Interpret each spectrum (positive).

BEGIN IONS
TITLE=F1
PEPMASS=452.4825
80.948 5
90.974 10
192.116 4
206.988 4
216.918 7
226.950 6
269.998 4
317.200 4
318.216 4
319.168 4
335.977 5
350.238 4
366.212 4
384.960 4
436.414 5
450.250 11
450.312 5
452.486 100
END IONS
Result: Tentative composition C30H62NO+. This scan alone may not settle the call. RT 10.4 min.

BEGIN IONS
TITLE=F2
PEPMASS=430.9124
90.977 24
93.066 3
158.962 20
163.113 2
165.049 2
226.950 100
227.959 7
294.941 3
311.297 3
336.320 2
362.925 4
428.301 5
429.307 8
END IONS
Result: Reads as inorganic or metal-containing ion. RT 10.5 min.

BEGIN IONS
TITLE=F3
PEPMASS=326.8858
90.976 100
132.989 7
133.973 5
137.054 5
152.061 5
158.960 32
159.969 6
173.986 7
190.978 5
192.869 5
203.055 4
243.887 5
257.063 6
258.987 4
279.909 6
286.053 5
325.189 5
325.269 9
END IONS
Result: Reads as inorganic or metal-containing ion. This scan alone may not settle the call. RT 10.5 min.

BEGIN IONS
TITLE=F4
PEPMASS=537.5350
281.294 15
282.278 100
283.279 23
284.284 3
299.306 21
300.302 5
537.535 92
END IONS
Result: Peaks explained: 299.306 C18H39N2O+, 282.278 C18H36NO+. Tentatively N-[2-(hexadecanoylamino)ethyl]hexadecanamide, CCCCCCCCCCCCCCCC(=O)NCCNC(=O)CCCCCCCCCCCCCCC or a related isomer (C34H68N2O2, [M+H]+). RT 10.4 min.
Possible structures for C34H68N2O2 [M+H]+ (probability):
0.68 N-[2-(hexadecanoylamino)ethyl]hexadecanamide, CCCCCCCCCCCCCCCC(=O)NCCNC(=O)CCCCCCCCCCCCCCC
0.32 other

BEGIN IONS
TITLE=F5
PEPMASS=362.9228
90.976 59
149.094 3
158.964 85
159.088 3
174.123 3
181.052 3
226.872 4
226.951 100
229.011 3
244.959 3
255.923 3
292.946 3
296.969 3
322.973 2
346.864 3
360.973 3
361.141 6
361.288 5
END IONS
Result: Reads as inorganic or metal-containing ion. RT 10.5 min.

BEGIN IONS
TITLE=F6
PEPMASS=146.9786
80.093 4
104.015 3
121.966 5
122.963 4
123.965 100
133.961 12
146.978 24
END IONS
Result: Reads as inorganic or metal-containing ion. RT 10.3 min.

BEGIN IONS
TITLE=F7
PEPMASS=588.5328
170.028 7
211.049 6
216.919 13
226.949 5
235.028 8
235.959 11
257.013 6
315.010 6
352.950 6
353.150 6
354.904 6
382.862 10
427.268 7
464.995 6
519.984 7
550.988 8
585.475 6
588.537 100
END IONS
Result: Tentative composition C38H70NO3+. This scan alone may not settle the call. RT 10.5 min.

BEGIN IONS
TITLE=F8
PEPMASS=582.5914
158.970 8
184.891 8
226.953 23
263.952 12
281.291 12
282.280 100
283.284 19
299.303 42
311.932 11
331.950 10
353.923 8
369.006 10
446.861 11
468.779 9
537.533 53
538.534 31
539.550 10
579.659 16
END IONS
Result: Mass differences fit C2H7N to 537.533. Tentatively N-[2-(hexadecanoylamino)ethyl]octadecanamide, CCCCCCCCCCCCCCCCCC(=O)NCCNC(=O)CCCCCCCCCCCCCCC or a related isomer (C36H72N2O2, [M+NH4]+). This scan alone may not settle the call. RT 10.4 min.
Possible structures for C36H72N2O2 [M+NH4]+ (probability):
0.69 N-[2-(hexadecanoylamino)ethyl]octadecanamide, CCCCCCCCCCCCCCCCCC(=O)NCCNC(=O)CCCCCCCCCCCCCCC
0.31 other

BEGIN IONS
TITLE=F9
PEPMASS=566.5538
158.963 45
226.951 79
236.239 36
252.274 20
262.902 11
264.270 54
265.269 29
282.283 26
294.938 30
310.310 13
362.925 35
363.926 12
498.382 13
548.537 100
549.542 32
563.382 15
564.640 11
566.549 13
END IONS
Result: Composition C36H72NO3+; not identified further. This scan alone may not settle the call. Much of the strong signal is not assigned to this ion. RT 10.5 min.

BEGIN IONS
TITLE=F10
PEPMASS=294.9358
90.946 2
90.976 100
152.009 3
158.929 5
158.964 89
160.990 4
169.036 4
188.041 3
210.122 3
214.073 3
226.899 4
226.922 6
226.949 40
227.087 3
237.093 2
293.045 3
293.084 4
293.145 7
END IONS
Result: Reads as inorganic or metal-containing ion. RT 10.5 min.

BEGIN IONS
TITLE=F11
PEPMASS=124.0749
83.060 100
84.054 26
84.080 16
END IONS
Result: Tentative composition C7H10NO+. This scan alone may not settle the call. RT 10.4 min.

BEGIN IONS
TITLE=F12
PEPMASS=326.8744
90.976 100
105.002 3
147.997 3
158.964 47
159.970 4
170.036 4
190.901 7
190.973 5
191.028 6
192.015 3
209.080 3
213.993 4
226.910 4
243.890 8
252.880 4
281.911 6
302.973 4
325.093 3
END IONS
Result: Reads as inorganic or metal-containing ion. RT 10.4 min.

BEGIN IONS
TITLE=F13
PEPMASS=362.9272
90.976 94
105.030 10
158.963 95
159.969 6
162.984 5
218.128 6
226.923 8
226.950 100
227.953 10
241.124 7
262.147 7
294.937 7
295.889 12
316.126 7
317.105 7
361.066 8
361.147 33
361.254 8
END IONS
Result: Reads as inorganic or metal-containing ion. RT 10.5 min.

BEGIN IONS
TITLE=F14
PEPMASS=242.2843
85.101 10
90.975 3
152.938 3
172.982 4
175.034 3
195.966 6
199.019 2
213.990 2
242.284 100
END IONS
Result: Composition C16H36N+; not identified further. RT 10.5 min.

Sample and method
Sample origin: Homo sapiens
Acquired on: impact
This injection: clinical group: healthy; time: day 18; method: C18 reverse phase, ESI positive, Maxis Impact HD; extract: ethanol-water (9:1); material: feces
Project: Malawi Legume Study
